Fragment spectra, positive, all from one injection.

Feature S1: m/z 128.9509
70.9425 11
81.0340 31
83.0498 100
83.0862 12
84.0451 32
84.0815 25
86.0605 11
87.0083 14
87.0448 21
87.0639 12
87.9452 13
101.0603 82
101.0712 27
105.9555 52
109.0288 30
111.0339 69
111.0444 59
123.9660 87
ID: No annotation. Retention time: 222 s.

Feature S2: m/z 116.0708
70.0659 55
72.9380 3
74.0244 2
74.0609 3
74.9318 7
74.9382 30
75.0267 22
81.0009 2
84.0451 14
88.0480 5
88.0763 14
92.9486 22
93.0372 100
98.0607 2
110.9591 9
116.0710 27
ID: Mass differences fit CO to 88.0763, CH4O to 84.0451, CH2O2 to 70.0659. Main product ions: 88.0763 C4H10NO+, 84.0451 C4H6NO+, 70.0659 C4H8N+. Composition C5H10NO2+; not identified further. Much of the strong signal is not assigned to this ion. Retention time: 222 s.

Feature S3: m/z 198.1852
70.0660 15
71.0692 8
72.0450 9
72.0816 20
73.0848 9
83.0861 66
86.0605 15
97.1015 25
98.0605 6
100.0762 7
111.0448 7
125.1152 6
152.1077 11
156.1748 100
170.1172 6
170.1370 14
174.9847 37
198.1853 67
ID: Mass differences fit C2H2O to 156.1748. Main product ions: 156.1748 C10H22N+, 97.1015 C7H13+, 86.0605 C4H8NO+, 83.0861 C6H11+, 72.0816 C4H10N+, 70.0660 C4H8N+. C12H24NO+; most likely C12H23NO as [M+H]+. No structure assigned. Retention time: 224 s.

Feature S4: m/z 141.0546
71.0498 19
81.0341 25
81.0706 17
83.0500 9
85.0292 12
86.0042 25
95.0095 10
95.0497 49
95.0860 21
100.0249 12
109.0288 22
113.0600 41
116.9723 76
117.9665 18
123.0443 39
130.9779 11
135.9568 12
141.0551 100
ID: Mass differences fit H2O to 123.0443, CO to 113.0600, CH2O2 to 95.0497, C2H4O2 to 81.0341. C7H9O3+; most likely C7H8O3 as [M+H]+. No structure assigned. Retention time: 229 s.

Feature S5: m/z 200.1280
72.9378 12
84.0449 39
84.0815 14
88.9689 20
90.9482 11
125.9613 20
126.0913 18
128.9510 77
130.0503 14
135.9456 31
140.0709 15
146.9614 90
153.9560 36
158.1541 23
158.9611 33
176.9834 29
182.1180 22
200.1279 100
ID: Mass differences fit H2O to 182.1180. Tentative composition C10H18NO3+. This ion alone may not settle the call. Much of the strong signal is not assigned to this ion. Retention time: 234 s.

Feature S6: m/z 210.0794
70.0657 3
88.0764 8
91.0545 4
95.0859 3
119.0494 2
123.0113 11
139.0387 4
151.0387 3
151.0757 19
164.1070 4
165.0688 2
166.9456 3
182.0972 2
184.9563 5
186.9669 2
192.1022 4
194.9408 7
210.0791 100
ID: Assigned ions: 123.0113 C3H7O3S+, 95.0859 C7H11+, 91.0545 C7H7+, 88.0764 C4H10NO+, 70.0657 C4H8N+. Tentative composition C7H16NO4S+. Retention time: 228 s.

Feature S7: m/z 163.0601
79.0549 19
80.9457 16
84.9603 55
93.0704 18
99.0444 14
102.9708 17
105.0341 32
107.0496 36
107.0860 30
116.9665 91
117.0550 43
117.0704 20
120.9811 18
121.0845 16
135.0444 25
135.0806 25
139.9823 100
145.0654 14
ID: Mass differences fit CH2O2 to 117.0550, CH2O2 + H2O to 99.0444. Tentative composition C6H11O5+. Much of the strong signal is not assigned to this ion. Retention time: 223 s.

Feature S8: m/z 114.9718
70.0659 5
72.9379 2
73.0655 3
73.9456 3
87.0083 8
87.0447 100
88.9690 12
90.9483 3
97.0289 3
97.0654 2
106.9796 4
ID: Reads as inorganic or metal-containing ion. Retention time: 231 s.

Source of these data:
Instrument: Q Exactive
Run type: blank
Title: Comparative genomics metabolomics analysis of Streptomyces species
